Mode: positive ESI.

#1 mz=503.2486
85.0278/6 C4H5O2+
109.1000/6 C8H13+
121.0989/8
123.0836/5
133.0642/15 C9H9O+
133.1006/85 C10H13+
134.1049/13
135.0804/18 C9H11O+
137.0971/50
138.0979/7
145.0491/5 C6H9O4+
149.0988/6
149.1331/22 C11H17+
151.0097/7
151.1122/31 C10H15O+
163.1470/10 C12H19+
165.1293/6
173.1335/21 C13H17+
189.1275/7 C13H17O+
191.1433/100 C13H19O+
192.1458/19
207.1357/13
209.1541/77 C13H21O2+
210.1587/8
323.0471/6
329.0621/5
Call: Tentatively CC1=C(C=CC(C)OC2OC(COC3OCC(O)C(O)C3O)C(O)C(O)C2O)C(C)(C)CC(=O)C1 or a related isomer (C24H38O11, [M+H]+). Class: Fatty Acyls. Retention 203 s.
Structure candidates for C24H38O11 [M+H]+, most likely first: 0.25 CC1=C(C=CC(C)OC2OC(COC3OCC(O)C(O)C3O)C(O)C(O)C2O)C(C)(C)CC(=O)C1; 0.07 CC1=CC(=O)CC(C)(C)C1C=CC(C)OC1OC(COC2OC(CO)C(O)C2O)C(O)C(O)C1O; 0.05 CC1=C(C=CC(C)OC2OC(CO)C(O)C(O)C2OC2OCC(O)(CO)C2O)C(C)(C)CC(=O)C1; 0.03 3-Oxo-alpha-ionol 9-[apiosyl-(1->6)-glucoside], CC1=CC(=O)CC(C)(C)C1C=CC(C)OC1OC(COC2OCC(O)(CO)C2O)C(O)C(O)C1O; 0.60 not listed

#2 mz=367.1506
85.0283/8 C4H5O2+
131.0012/4
132.0256/5
132.0822/7
144.0788/12
145.0795/7
146.0594/37 C9H8NO+
156.0812/7 C11H10N+
157.0865/8 C8H13O3+
159.0918/5 C10H11N2+
160.0750/4 C10H10NO+
167.0238/4
168.0849/4
184.0778/4
188.0708/100 C11H10NO2+
189.0739/22
190.0744/5
201.0534/8 C12H9O3+
203.0533/10 C8H11O6+
205.0666/9
205.0962/11 C11H13N2O2+
207.0213/5
228.0670/5
230.0818/53 C13H12NO3+
247.1073/4 C13H15N2O3+
350.1220/18 C17H20NO7+
351.1335/5
365.1086/15
Call: Tentatively 1-beta-D-Glucopyranosyl-L-tryptophan, NC(Cc1cn(C2OC(CO)C(O)C(O)C2O)c2ccccc12)C(=O)O or a related isomer (C17H22N2O7, [M+H]+). Retention 32 s.
Structure candidates for C17H22N2O7 [M+H]+, most likely first: 0.29 Tryptophan 2-C-mannoside, NC(Cc1c(C2OC(CO)C(O)C(O)C2O)[nH]c2ccccc12)C(=O)O; 0.09 1-beta-D-Glucopyranosyl-L-tryptophan, NC(Cc1cn(C2OC(CO)C(O)C(O)C2O)c2ccccc12)C(=O)O; 0.04 NC(Cc1c[nH]c2ccccc12)C(=O)OC1C(O)OC(CO)C(O)C1O; 0.58 not listed

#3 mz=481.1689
215.0510/4 C7H12NaO6+
219.0228/2
259.0570/3 C12H12NaO5+
304.0668/2
317.0872/11 C13H17O9+
349.1255/6 C16H22NaO7+
440.1315/3
481.1693/100 C21H30NaO11+ precursor
Call: Tentatively Gein, C=CCc1ccc(OC2OC(COC3OCC(O)C(O)C3O)C(O)C(O)C2O)c(OC)c1 or a related isomer (C21H30O11, [M+Na]+). Retention 208 s.
Structure candidates for C21H30O11 [M+Na]+, most likely first: 0.14 Gein, C=CCc1ccc(OC2OC(COC3OCC(O)C(O)C3O)C(O)C(O)C2O)c(OC)c1; 0.09 Eugenol O-[a-Arabinofuranosyl-(1->6)-b-glucopyranoside], C=CCc1ccc(OC2OC(COC3OC(CO)C(O)C3O)C(O)C(O)C2O)c(OC)c1; 0.09 2-Methoxy-4-allylphenyl 6-O-apio-furanosyl-glucopyranoside, C=CCc1ccc(OC2OC(COC3OCC(O)(CO)C3O)C(O)C(O)C2O)c(OC)c1; 0.68 not listed

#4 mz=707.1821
269.0814/7 C16H13O4+
270.0808/3
295.0611/100 C17H11O5+
296.0359/5
296.0637/22
313.0695/15 C17H13O6+
322.0735/4
395.1356/9
Call: Likely formula C32H34O18 ([M+H]+, ion C32H35O18+). Class: Aryltetralin lignans. Retention 143 s.
Structure candidates for C32H34O18 [M+H]+, most likely first: 0.50 O=C(OC1CC(O)(C(=O)O)CC(O)C1O)C1=Cc2cc(O)c(O)cc2C(c2ccc(O)c(O)c2)C1C(=O)OC1CC(O)(C(=O)O)CC(O)C1O; 0.04 O=C(C=Cc1cc(O)c2c(c1)C(c1ccc(O)c(O)c1)C(C(=O)OC1CC(O)(C(=O)O)CC(O)C1O)O2)OC1CC(O)(C(=O)O)CC(O)C1O; 0.04 O=C(C=Cc1ccc(O)c2c1C(C(=O)OC1CC(O)(C(=O)O)CC(O)C1O)C(c1ccc(O)c(O)c1)O2)OC1CC(O)(C(=O)O)CC(O)C1O; 0.03 O=C(C=Cc1cc(O)c2c(c1)C(C(=O)OC1CC(O)(C(=O)O)CC(O)C1O)C(c1ccc(O)c(O)c1)O2)OC1CC(O)(C(=O)O)CC(O)C1O; 0.39 not listed

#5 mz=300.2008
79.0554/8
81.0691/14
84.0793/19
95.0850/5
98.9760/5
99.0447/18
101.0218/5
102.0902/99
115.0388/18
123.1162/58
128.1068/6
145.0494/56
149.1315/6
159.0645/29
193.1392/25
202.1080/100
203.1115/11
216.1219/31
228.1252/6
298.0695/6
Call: Likely magnesium adduct ion: MgC12H31NO4Na+. Retention 178 s.

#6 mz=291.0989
81.0688/4 C6H9+
99.0446/4
102.0913/3
115.0533/3
118.0633/8
123.1165/4
130.0183/3
130.0650/66 C9H8N+
131.0672/6
132.0808/31 C9H10N+
142.0645/14 C10H8N+
144.0827/10
145.0501/4 C6H9O4+
146.0612/24
156.0803/4 C11H10N+
157.0774/10
158.0842/11 C10H10N2+•
159.0925/100 C10H11N2+
160.0793/6
160.0941/7
170.0604/35 C11H8NO+
171.0622/4
181.0767/5 C12H9N2+
183.0942/3
184.0759/17 C12H10NO+
185.0722/53
186.0735/5
187.0864/3
188.0707/26 C11H10NO2+
189.0765/3
200.0726/10
201.1035/7
202.1062/5
227.0813/18 C13H11N2O2+
228.0860/3
245.0897/9 C13H13N2O3+
Call: Tentatively Malonyltryptophan, O=C(O)CC(=O)NC(Cc1c[nH]c2ccccc12)C(=O)O (C14H14N2O5, [M+H]+). Class: Carboxylic acids and derivatives. Retention 188 s.
Structure candidates for C14H14N2O5 [M+H]+, most likely first: 0.66 Malonyltryptophan, O=C(O)CC(=O)NC(Cc1c[nH]c2ccccc12)C(=O)O; 0.34 not listed

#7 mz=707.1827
295.0611/14 C17H11O5+
296.0649/2
297.0755/3
323.0561/100 C18H11O6+
324.0595/19
325.0631/3
Call: Best ion formula, uncertain: C32H35O18+. Retention 175 s.

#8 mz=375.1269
145.0269/6
149.0160/3
163.0023/3
177.0535/15 C10H9O3+
186.9908/3
199.0193/3 C6H8NaO6+
199.0952/18
241.1051/5
251.0835/3
375.1284/100 C14H24NaO10+ precursor
Call: Likely formula C14H24O10 ([M+Na]+, ion C14H24NaO10+). Retention 154 s.

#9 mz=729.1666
179.0324/2
197.0425/4
215.0522/5 C7H12NaO6+
295.0608/12
297.0764/2
305.0494/2
323.0567/55
324.0605/21
325.0617/7
363.0483/2
491.0945/6
492.1062/2
493.1089/2
509.1049/4
519.0908/18
520.0947/4
537.1007/31
538.1061/12
539.1110/2
555.1124/16
556.1135/3
571.0759/4
589.0867/5
649.1571/5
665.1503/8 C31H30NaO15+
666.1478/4
667.1495/2
683.1545/9 C31H32NaO16+
684.1626/4
693.1428/22
694.1436/6
711.1541/42 C32H32NaO17+
712.1580/20
713.1577/4
727.1396/2
729.1639/100 C32H34NaO18+ precursor
Call: Best ion formula, uncertain: C32H34NaO18+. Retention 175 s.
Structure candidates for C32H34O18 [M+Na]+, most likely first: 0.14 O=C(OC1CC(O)(C(=O)O)CC(O)C1O)C1=Cc2cc(O)c(O)cc2C(c2ccc(O)c(O)c2)C1C(=O)OC1CC(O)(C(=O)O)CC(O)C1O; 0.07 O=C(C=Cc1cc(O)c2c(c1)C(C(=O)OC1CC(O)(C(=O)O)CC(O)C1O)C(c1ccc(O)c(O)c1)O2)OC1CC(O)(C(=O)O)CC(O)C1O; 0.05 O=C(C=Cc1cc(O)c2c(c1)C(c1ccc(O)c(O)c1)C(C(=O)OC1CC(O)(C(=O)O)CC(O)C1O)O2)OC1CC(O)(C(=O)O)CC(O)C1O; 0.04 O=C(C=Cc1cc(O)c(O)c(-c2cc(C=CC(=O)OC3CC(O)(C(=O)O)CC(O)C3O)cc(O)c2O)c1)OC1CC(O)(C(=O)O)CC(O)C1O; 0.03 O=C(C=Cc1ccc(O)c2c1C(C(=O)OC1CC(O)(C(=O)O)CC(O)C1O)C(c1ccc(O)c(O)c1)O2)OC1CC(O)(C(=O)O)CC(O)C1O; 0.67 not listed

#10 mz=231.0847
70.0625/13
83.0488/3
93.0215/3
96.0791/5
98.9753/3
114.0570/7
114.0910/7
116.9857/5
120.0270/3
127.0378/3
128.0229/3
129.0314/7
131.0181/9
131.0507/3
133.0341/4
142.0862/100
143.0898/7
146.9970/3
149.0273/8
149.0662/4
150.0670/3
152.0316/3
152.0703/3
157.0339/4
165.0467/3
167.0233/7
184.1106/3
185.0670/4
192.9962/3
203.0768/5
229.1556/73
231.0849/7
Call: Best ion formula, uncertain: C8H16NaO6+. This ion alone may not settle the call. Some main peaks are unassigned, so the spectrum may be mixed. Retention 21 s.

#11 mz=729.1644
131.0012/5
163.0383/12 C9H7O3+
173.0220/9
197.0433/9 C9H9O5+
295.0615/8
323.0580/15
337.0697/14
377.0150/9
377.0874/8 C18H17O9+
491.0960/6
509.1015/12 C24H22NaO11+
519.0881/6 C25H20NaO11+
537.0987/29
538.0912/5
539.0970/5
555.1042/9
556.1187/7
557.1149/6 C23H25O16+
622.0312/18
683.1594/12 C31H32NaO16+
685.1836/6
693.1461/23
694.1481/17
711.1573/42
712.1509/17
713.1539/5
729.1649/100 C32H34NaO18+ precursor
Call: Best ion formula, uncertain: C32H34NaO18+. Retention 188 s.

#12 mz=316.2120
81.0667/4
102.0905/100 C5H12NO+
103.0931/7
115.0378/14 C5H7O3+
123.1159/35 C9H15+
124.1204/6
128.1073/14 C7H14NO+
147.0454/14
149.0142/8
149.0594/7 C9H9O2+
163.0426/6
167.0236/6
184.1713/8
316.2129/22 C16H30NO5+ precursor
Call: Likely formula C16H29NO5 ([M+H]+, ion C16H30NO5+). Class: Fatty Acyls. Retention 138 s.
Structure candidates for C16H29NO5 [M+H]+, most likely first: 0.21 COC(=O)CCC(=O)OCCN1C(C)(C)CC(O)CC1(C)C; 0.06 COC(=O)CCC(=O)OC1CC(C)(C)N(CCO)C(C)(C)C1 (in silico); 0.73 not listed

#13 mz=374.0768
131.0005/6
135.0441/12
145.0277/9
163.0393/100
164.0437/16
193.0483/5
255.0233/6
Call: Tentative formulas, best first: C17H16ClF3NO3+, score 0.31. Retention 123 s.

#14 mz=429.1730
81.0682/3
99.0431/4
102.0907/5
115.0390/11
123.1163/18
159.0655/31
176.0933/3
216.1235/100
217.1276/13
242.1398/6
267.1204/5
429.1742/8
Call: Ion formula C18H30NaO10+; adduct and structure open. This scan alone may not settle the call. Some main peaks are unassigned, so the spectrum may be mixed. Retention 203 s.

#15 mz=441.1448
85.0292/4 C4H5O2+
92.0481/17 C6H6N+
94.0645/4 C6H8N+
97.0275/4 C5H5O2+
106.0643/4 C7H8N+
108.0434/43 C6H6NO+
118.0636/3
121.0514/8 C5H5N4+
122.0625/10 C4H12NOS+
124.0866/54 C6H10N3+ (piece *Nc1nc(C)cc(C)n1)
125.0880/3
134.0593/7 C8H8NO+
145.0500/11
146.0548/3
156.0113/23 C6H6NO2S+
160.0736/3
163.0655/3
164.0665/5 C4H10N3O4+
174.0251/3
186.0333/19
204.0446/86
205.0490/11
206.0442/4 C10H8NO4+
213.1150/3
236.0959/6 C9H18NO4S+
238.1094/8 C9H20NO4S+
254.1035/43
255.1054/6
256.1092/3
270.1010/9 C9H20NO6S+
279.0926/6
286.0931/3
318.0651/22 C12H16NO7S+ (piece *S(=O)(=O)c1ccc(NC2OC(CO)C(O)C(O)C2O)cc1)
319.0668/6
321.1002/14
441.1454/100 C18H25N4O7S+ precursor
Call: Likely Cc1cc(C)nc(NS(=O)(=O)c2ccc(NC3OC(CO)C(O)C(O)C3O)cc2)n1 (C18H24N4O7S, [M+H]+). Class: Benzene and substituted derivatives. Retention 59 s.
Structure candidates for C18H24N4O7S [M+H]+, most likely first: 0.76 Cc1cc(C)nc(NS(=O)(=O)c2ccc(NC3OC(CO)C(O)C(O)C3O)cc2)n1; 0.24 not listed

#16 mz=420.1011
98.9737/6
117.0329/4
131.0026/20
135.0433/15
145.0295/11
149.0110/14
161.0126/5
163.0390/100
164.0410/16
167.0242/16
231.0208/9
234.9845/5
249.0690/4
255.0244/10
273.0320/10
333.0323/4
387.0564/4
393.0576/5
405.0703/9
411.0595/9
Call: Tentative formulas, best first: C22H18N3O4S+, score 0.10. Retention 126 s.

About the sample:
Organism or sample type: Malus domestica
Acquired on: maXis
Strain: Fuji
Material: apple cider
Keywords: apple cider
